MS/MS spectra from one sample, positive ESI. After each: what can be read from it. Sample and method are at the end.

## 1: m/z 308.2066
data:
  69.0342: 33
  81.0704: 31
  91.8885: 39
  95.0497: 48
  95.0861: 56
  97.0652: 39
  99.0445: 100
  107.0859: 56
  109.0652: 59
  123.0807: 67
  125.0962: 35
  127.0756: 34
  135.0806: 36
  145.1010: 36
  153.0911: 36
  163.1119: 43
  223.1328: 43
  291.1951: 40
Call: Best ion formula, uncertain: C14H30NO6+. (p = 0.55). tR 175 s.
Peak assignments: 69.0342: C4H5O+ | 81.0704: C6H9+ | 95.0497: C6H7O+ | 95.0861: C7H11+ | 97.0652: C6H9O+ | 99.0445: C5H7O2+ | 107.0859: C8H11+ | 109.0652: C7H9O+ loss of C7H21NO5 | 123.0807: C8H11O+ loss of C6H19NO5 | 125.0962: C8H13O+ loss of C6H17NO5 | 127.0756: C7H11O2+ loss of C7H19NO4 | 135.0806: C9H11O+ loss of C5H19NO5 | 145.1010: C11H13+ loss of C3H17NO6 | 153.0911: C9H13O2+ loss of C5H17NO4 | 163.1119: C11H15O+ loss of C3H15NO5 | 223.1328: C13H19O3+ loss of CH11NO3

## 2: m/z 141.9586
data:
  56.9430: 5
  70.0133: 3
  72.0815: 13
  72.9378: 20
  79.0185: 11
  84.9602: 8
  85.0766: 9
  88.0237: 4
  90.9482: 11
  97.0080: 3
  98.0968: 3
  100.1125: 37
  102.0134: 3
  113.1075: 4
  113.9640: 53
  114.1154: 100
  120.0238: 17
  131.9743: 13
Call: Reads as iron adduct ion (FeC3H4NO2+). This scan alone may not settle the call. (p = 0.95). tR 178 s.

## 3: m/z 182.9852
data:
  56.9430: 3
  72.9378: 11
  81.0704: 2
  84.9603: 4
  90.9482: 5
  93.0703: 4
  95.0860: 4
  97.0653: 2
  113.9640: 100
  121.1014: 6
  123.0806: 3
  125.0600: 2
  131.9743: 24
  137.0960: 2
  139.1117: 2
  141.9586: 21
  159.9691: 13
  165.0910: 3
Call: Reads as inorganic or metal-containing ion. (p = 0.80). tR 175 s.

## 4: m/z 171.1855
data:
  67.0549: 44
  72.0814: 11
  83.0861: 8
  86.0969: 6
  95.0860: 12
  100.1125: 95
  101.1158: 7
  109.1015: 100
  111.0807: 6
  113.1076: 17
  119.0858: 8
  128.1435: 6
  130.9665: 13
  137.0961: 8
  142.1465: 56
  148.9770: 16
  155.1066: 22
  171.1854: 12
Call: Likely formula C10H22N2 ([M+H]+, ion C10H23N2+). (p = 0.84). tR 181 s.
Peak assignments: 67.0549: C5H7+ loss of C5H16N2 | 72.0814: C4H10N+ loss of C6H13N | 83.0861: C6H11+ loss of C4H12N2 | 86.0969: C5H12N+ loss of C5H11N | 100.1125: C6H14N+ loss of C4H9N | 113.1076: C6H13N2+ loss of C4H10 | 128.1435: C8H18N+ loss of C2H5N | 171.1854: precursor

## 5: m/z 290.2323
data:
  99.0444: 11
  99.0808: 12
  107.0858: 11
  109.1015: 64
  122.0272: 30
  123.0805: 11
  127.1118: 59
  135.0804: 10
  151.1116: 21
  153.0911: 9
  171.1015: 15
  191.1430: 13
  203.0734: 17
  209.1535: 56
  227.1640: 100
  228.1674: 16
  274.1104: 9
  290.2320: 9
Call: Likely formula C15H28O4 ([M+NH4]+, ion C15H32NO4+). (p = 0.83). tR 169 s.
Peak assignments: 99.0444: C5H7O2+ loss of C10H25NO2 | 99.0808: C6H11O+ loss of C9H21NO3 | 107.0858: C8H11+ loss of C7H21NO4 | 109.1015: C8H13+ loss of C7H19NO4 | 123.0805: C8H11O+ loss of C7H21NO3 | 127.1118: C8H15O+ loss of C7H17NO3 | 135.0804: C9H11O+ loss of C6H21NO3 | 151.1116: C10H15O+ loss of C5H17NO3 | 153.0911: C9H13O2+ loss of C6H19NO2 | 191.1430: C13H19O+ loss of C2H13NO3 | 209.1535: C13H21O2+ loss of C2H11NO2 | 227.1640: C13H23O3+ loss of C2H9NO | 290.2320: precursor

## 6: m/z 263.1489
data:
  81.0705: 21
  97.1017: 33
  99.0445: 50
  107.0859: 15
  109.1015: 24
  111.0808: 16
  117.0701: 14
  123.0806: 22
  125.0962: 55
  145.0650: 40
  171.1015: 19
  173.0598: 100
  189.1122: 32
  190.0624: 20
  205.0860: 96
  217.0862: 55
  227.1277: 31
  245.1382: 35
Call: Composition C12H23O6+; not identified further. (p = 0.99). tR 177 s.
Peak assignments: 81.0705: C6H9+ loss of C6H14O6 | 97.1017: C7H13+ loss of C5H10O6 | 99.0445: C5H7O2+ loss of C7H16O4 | 107.0859: C8H11+ loss of C4H12O6 | 109.1015: C8H13+ loss of C4H10O6 | 111.0808: C7H11O+ loss of C5H12O5 | 117.0701: C9H9+ loss of C3H14O6 | 123.0806: C8H11O+ loss of C4H12O5 | 125.0962: C8H13O+ loss of C4H10O5 | 145.0650: C10H9O+ loss of C2H14O5 | 171.1015: C9H15O3+ loss of C3H8O3 | 189.1122: C9H17O4+ loss of C3H6O2 | 227.1277: C12H19O4+ loss of 2 H2O | 245.1382: C12H21O5+ loss of H2O

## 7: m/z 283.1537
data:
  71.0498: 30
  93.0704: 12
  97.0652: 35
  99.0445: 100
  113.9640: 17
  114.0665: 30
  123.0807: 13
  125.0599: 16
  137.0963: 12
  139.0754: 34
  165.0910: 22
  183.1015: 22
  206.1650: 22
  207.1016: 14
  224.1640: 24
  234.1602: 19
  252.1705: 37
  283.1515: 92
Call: Mass differences fit C6H10O4 to 137.0963. Small ions: 139.0754 C8H11O2+, 137.0963 C9H13O+, 125.0599 C7H9O2+, 123.0807 C8H11O+, 114.0665 C4H8N3O+, 99.0445 C5H7O2+, 97.0652 C6H9O+, 93.0704 C7H9+. Formula: undetermined. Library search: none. tR 180 s.

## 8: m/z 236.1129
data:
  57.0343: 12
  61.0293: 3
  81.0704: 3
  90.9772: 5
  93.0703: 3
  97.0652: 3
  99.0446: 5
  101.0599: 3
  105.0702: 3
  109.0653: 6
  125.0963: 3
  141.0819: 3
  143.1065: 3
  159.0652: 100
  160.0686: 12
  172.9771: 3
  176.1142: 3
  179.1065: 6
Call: Likely triacetin, CC(=O)OCC(COC(C)=O)OC(C)=O (C9H14O6, [M+NH4]+). (p = 0.87). tR 174 s.
Ranked candidates for C9H14O6 [M+NH4]+: triacetin, CC(=O)OCC(COC(C)=O)OC(C)=O: 87% | something else: 13%
Peak assignments: 57.0343: C3H5O+ loss of C6H13NO5 | 99.0446: C5H7O2+ loss of C4H11NO4 | 109.0653: C7H9O+ loss of C2H9NO5 | 159.0652: C7H11O4+ loss of C2H7NO2

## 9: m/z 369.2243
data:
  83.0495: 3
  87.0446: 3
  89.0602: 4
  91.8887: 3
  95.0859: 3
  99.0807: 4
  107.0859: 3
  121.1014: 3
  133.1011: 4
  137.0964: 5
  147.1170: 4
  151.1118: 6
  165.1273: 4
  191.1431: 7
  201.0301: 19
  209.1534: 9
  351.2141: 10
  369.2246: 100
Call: Best ion formula, uncertain: C18H34NaO6+. Likely class: Fatty Acyls. This scan alone may not settle the call. (p = 0.74). tR 170 s.
Ranked candidates for C18H34O6 [M+Na]+: Sorbitan monolaurate, CCCCCCCCCCCC(=O)OCC(O)C1OCC(O)C1O: 22% | something else: 78%
Peak assignments: 83.0495: C5H7O+ | 87.0446: C4H7O2+ | 89.0602: C4H9O2+ | 95.0859: C7H11+ | 99.0807: C6H11O+ | 107.0859: C8H11+ | 121.1014: C9H13+ | 133.1011: C10H13+ | 137.0964: C9H13O+ | 147.1170: C11H15+ | 151.1118: C10H15O+ | 165.1273: C11H17O+ | 191.1431: C13H19O+ loss of C5H15NaO5 | 209.1534: C13H21O2+ loss of C5H13NaO4 | 351.2141: C18H32NaO5+ loss of H2O | 369.2246: precursor

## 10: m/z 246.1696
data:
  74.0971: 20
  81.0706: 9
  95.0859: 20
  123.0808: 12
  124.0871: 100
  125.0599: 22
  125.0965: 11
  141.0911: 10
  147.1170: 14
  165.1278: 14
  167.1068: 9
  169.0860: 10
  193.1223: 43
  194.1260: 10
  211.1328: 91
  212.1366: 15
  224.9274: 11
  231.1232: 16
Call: Composition C12H24NO4+; not identified further. (p = 1.00). tR 164 s.
Peak assignments: 81.0706: C6H9+ loss of C6H15NO4 | 95.0859: C7H11+ loss of C5H13NO4 | 123.0808: C8H11O+ loss of C4H13NO3 | 125.0599: C7H9O2+ loss of C5H15NO2 | 125.0965: C8H13O+ loss of C4H11NO3 | 141.0911: C8H13O2+ loss of C4H11NO2 | 147.1170: C11H15+ loss of CH9NO4 | 165.1278: C11H17O+ loss of CH7NO3 | 167.1068: C10H15O2+ loss of C2H9NO2 | 169.0860: C9H13O3+ loss of C3H11NO | 193.1223: C12H17O2+ loss of 2 H2O + NH3 | 211.1328: C12H19O3+ loss of H2O + NH3

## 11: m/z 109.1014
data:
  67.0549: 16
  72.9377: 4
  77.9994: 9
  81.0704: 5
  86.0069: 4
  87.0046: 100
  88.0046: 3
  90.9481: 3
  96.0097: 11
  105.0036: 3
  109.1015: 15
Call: Composition C8H13+; not identified further. This scan alone may not settle the call. Much of the strong signal is not assigned to this ion. tR 170 s.

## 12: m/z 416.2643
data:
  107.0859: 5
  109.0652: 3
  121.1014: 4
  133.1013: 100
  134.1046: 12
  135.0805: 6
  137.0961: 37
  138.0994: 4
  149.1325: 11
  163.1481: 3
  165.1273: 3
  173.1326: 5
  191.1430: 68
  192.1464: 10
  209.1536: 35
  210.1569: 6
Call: Likely formula C21H34O7 ([M+NH4]+, ion C21H38NO7+). (p = 0.73). tR 174 s.
Peak assignments: 107.0859: C8H11+ | 121.1014: C9H13+ | 133.1013: C10H13+ | 135.0805: C9H11O+ | 137.0961: C9H13O+ | 149.1325: C11H17+ | 173.1326: C13H17+ | 191.1430: C13H19O+ | 209.1536: C13H21O2+

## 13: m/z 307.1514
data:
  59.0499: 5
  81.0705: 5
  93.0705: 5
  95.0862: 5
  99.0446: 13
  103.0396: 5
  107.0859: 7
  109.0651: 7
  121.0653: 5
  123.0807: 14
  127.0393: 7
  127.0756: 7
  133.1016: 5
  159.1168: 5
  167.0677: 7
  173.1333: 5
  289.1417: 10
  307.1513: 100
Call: Best ion formula, uncertain: C15H24NaO5+. (p = 0.84). tR 169 s.
Peak assignments: 59.0499: C3H7O+ | 81.0705: C6H9+ | 93.0705: C7H9+ | 95.0862: C7H11+ | 99.0446: C5H7O2+ | 103.0396: C4H7O3+ | 107.0859: C8H11+ | 109.0651: C7H9O+ loss of C8H15NaO4 | 121.0653: C8H9O+ loss of C7H15NaO4 | 123.0807: C8H11O+ loss of C7H13NaO4 | 127.0393: C6H7O3+ loss of C9H17NaO2 | 127.0756: C7H11O2+ loss of C8H13NaO3 | 133.1016: C10H13+ loss of C5H11NaO5 | 159.1168: C12H15+ loss of C3H9NaO5 | 167.0677: C7H12NaO3+ loss of C8H12O2 | 173.1333: C13H17+ loss of C2H7NaO5 | 289.1417: C15H22NaO4+ loss of H2O | 307.1513: precursor

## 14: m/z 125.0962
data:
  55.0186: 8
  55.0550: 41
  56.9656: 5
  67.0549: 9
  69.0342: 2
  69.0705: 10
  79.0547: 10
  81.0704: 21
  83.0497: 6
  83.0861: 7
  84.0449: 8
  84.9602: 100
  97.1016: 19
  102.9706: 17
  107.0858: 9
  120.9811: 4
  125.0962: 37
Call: Likely formula C8H12O ([M+H]+, ion C8H13O+). tR 183 s.

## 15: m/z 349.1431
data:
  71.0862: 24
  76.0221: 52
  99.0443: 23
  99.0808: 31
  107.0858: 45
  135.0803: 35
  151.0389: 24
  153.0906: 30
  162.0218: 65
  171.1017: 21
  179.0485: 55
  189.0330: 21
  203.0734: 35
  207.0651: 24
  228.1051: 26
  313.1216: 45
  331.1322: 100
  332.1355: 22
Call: Likely formula C14H24N2O6S ([M+H]+, ion C14H25N2O6S+). Likely class: Carboxylic acids and derivatives. (p = 0.88). tR 168 s.
Ranked candidates for C14H24N2O6S [M+H]+: CCCCCC(=O)C(CC(=O)O)SCC(N)C(=O)NCC(=O)O (in silico): 10% | something else: 90%
Peak assignments: 71.0862: C5H11+ | 76.0221: C2H6NS+ | 99.0443: C5H7O2+ | 99.0808: C6H11O+ | 107.0858: C8H11+ | 135.0803: C9H11O+ | 151.0389: C8H7O3+ loss of C6H18N2O3S | 153.0906: C9H13O2+ loss of C5H12N2O4S | 162.0218: C5H8NO3S+ loss of C9H17NO3 | 171.1017: C9H15O3+ loss of C5H10N2O3S | 203.0734: C9H15O3S+ loss of C5H10N2O3 | 207.0651: C11H11O4+ loss of C3H14N2O2S | 228.1051: C11H18NO2S+ loss of C3H7NO4 | 313.1216: C14H21N2O4S+ loss of 2 H2O | 331.1322: C14H23N2O5S+ loss of H2O

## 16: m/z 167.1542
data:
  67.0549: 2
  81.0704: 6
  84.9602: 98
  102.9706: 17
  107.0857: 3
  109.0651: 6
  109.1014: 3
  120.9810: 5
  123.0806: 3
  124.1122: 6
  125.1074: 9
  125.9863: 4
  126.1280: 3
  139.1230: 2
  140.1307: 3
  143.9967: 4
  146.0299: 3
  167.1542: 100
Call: Best ion formula, uncertain: C10H19N2+. This spectrum alone may not be enough to confirm it. Much of the strong signal is not assigned to this ion. tR 183 s.

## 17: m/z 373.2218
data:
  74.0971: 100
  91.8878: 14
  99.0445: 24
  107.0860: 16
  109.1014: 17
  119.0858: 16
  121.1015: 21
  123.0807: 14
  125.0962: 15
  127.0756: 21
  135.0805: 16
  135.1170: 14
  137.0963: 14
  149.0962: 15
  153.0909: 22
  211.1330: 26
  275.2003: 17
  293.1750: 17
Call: Best ion formula, uncertain: C19H33O7+. (p = 0.53). tR 181 s.
Peak assignments: 99.0445: C5H7O2+ | 107.0860: C8H11+ | 109.1014: C8H13+ | 119.0858: C9H11+ | 121.1015: C9H13+ | 123.0807: C8H11O+ | 125.0962: C8H13O+ | 127.0756: C7H11O2+ | 135.0805: C9H11O+ | 135.1170: C10H15+ | 137.0963: C9H13O+ | 149.0962: C10H13O+ | 153.0909: C9H13O2+ | 211.1330: C12H19O3+ loss of C7H14O4 | 275.2003: C18H27O2+ loss of CH6O5 | 293.1750: C17H25O4+ loss of C2H8O3

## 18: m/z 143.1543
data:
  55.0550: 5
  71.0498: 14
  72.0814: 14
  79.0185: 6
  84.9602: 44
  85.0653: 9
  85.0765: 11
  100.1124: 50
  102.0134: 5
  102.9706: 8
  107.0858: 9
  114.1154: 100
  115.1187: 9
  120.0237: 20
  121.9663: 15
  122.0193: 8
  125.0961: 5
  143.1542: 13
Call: Likely formula C8H18N2 ([M+H]+, ion C8H19N2+). (p = 0.82). tR 166 s.
Peak assignments: 55.0550: C4H7+ loss of C4H12N2 | 72.0814: C4H10N+ loss of C4H9N | 85.0765: C4H9N2+ loss of C4H10 | 100.1124: C6H14N+ loss of C2H5N | 143.1542: precursor

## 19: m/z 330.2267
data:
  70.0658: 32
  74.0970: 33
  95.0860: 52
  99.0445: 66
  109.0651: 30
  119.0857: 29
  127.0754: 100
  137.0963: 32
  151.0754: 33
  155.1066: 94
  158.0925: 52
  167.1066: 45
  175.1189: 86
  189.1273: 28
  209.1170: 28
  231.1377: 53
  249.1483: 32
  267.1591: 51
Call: Best ion formula, uncertain: C17H32NO5+. This scan alone may not settle the call. (p = 0.89). tR 166 s.
Peak assignments: 95.0860: C7H11+ | 99.0445: C5H7O2+ | 109.0651: C7H9O+ | 119.0857: C9H11+ | 127.0754: C7H11O2+ | 137.0963: C9H13O+ loss of C8H19NO4 | 151.0754: C9H11O2+ loss of C8H21NO3 | 155.1066: C9H15O2+ loss of C8H17NO3 | 167.1066: C10H15O2+ loss of C7H17NO3 | 231.1377: C15H19O2+ loss of C2H13NO3 | 249.1483: C15H21O3+ loss of C2H11NO2 | 267.1591: C15H23O4+ loss of C2H9NO

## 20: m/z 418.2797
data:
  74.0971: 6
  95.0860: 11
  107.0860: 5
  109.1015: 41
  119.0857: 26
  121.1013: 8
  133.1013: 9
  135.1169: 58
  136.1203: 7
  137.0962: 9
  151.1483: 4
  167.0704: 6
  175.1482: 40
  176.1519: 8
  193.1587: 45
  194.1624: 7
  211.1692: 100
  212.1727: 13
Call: Likely formula C21H36O7 ([M+NH4]+, ion C21H40NO7+). (p = 0.89). tR 179 s.
Peak assignments: 95.0860: C7H11+ | 107.0860: C8H11+ | 109.1015: C8H13+ | 119.0857: C9H11+ | 121.1013: C9H13+ | 133.1013: C10H13+ | 135.1169: C10H15+ | 137.0962: C9H13O+ | 151.1483: C11H19+ | 167.0704: C9H11O3+ | 175.1482: C13H19+ | 193.1587: C13H21O+ | 211.1692: C13H23O2+

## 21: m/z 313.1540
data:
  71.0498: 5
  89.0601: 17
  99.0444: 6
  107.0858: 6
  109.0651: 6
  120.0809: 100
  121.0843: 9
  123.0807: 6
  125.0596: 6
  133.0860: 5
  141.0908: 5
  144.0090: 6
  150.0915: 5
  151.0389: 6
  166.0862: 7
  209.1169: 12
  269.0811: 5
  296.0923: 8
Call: Likely Phe-Phe, NC(Cc1ccccc1)C(=O)NC(Cc1ccccc1)C(=O)O or a close isomer (C18H20N2O3, [M+H]+). Likely class: Carboxylic acids and derivatives. This scan alone may not settle the call. (p = 0.70). tR 165 s.
Ranked candidates for C18H20N2O3 [M+H]+: Phe-Phe, NC(Cc1ccccc1)C(=O)NC(Cc1ccccc1)C(=O)O: 70% | something else: 30%
Peak assignments: 71.0498: C4H7O+ | 99.0444: C5H7O2+ | 107.0858: C8H11+ | 109.0651: C7H9O+ | 120.0809: C8H10N+ loss of C10H11NO3 | 123.0807: C8H11O+ loss of C10H10N2O2 | 125.0596: C7H9O2+ loss of C11H12N2O | 141.0908: C8H13O2+ loss of C10H8N2O | 150.0915: C9H12NO+ loss of C9H9NO2 | 151.0389: C8H7O3+ loss of C10H14N2 | 166.0862: C9H12NO2+ loss of C9H9NO | 209.1169: C12H17O3+ loss of C6H4N2

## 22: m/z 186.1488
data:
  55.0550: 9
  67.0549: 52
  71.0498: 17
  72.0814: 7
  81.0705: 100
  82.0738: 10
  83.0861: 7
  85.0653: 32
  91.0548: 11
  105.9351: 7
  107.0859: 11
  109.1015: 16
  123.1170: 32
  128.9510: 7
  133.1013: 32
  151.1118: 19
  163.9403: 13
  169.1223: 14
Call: Likely formula C10H16O2 ([M+NH4]+, ion C10H20NO2+). (p = 0.80). tR 180 s.
Peak assignments: 55.0550: C4H7+ loss of C6H13NO2 | 67.0549: C5H7+ loss of C5H13NO2 | 71.0498: C4H7O+ loss of C6H13NO | 81.0705: C6H9+ loss of C4H11NO2 | 83.0861: C6H11+ loss of C4H9NO2 | 85.0653: C5H9O+ loss of C5H11NO | 91.0548: C7H7+ loss of C3H13NO2 | 107.0859: C8H11+ loss of C2H9NO2 | 109.1015: C8H13+ loss of C2H7NO2 | 123.1170: C9H15+ loss of CH5NO2 | 133.1013: C10H13+ loss of 2 H2O + NH3 | 151.1118: C10H15O+ loss of H2O + NH3 | 169.1223: C10H17O2+ loss of NH3

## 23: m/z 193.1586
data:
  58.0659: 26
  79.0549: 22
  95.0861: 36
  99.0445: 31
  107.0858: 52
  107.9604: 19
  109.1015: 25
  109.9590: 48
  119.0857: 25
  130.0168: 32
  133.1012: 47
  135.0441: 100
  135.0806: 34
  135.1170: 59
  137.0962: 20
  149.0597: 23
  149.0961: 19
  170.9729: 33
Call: Composition C13H21O+; not identified further. (p = 1.00). tR 180 s.
Ranked candidates for C13H20O [M+H]+: Ionone, CC(=O)C=CC1C(C)=CCCC1(C)C: 15% | something else: 85%
Peak assignments: 79.0549: C6H7+ loss of C7H14O | 95.0861: C7H11+ loss of C6H10O | 107.0858: C8H11+ loss of C5H10O | 109.1015: C8H13+ loss of C5H8O | 119.0857: C9H11+ loss of C4H10O | 133.1012: C10H13+ loss of C3H8O | 135.0806: C9H11O+ loss of C4H10 | 135.1170: C10H15+ loss of C3H6O | 137.0962: C9H13O+ loss of C4H8 | 149.0961: C10H13O+ loss of C3H8

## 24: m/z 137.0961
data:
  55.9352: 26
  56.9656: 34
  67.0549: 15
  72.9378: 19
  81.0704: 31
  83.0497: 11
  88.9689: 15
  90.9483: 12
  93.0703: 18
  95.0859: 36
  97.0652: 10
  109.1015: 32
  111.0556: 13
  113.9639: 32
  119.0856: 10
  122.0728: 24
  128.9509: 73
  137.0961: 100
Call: Likely formula C9H12O ([M+H]+, ion C9H13O+). tR 175 s.

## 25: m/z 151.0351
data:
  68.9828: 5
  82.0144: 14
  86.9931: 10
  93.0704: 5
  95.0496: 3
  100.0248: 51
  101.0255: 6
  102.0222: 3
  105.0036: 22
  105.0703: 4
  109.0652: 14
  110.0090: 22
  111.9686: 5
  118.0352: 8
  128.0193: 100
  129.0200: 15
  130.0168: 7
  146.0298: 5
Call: Reads as magnesium adduct ion (MgC5H7N2O2+). (p = 0.79). tR 164 s.

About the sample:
Organism or sample type: Homo sapiens
Acquired on: Q Exactive
Study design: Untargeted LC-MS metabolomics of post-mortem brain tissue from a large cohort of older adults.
Material: brain tissue
Title: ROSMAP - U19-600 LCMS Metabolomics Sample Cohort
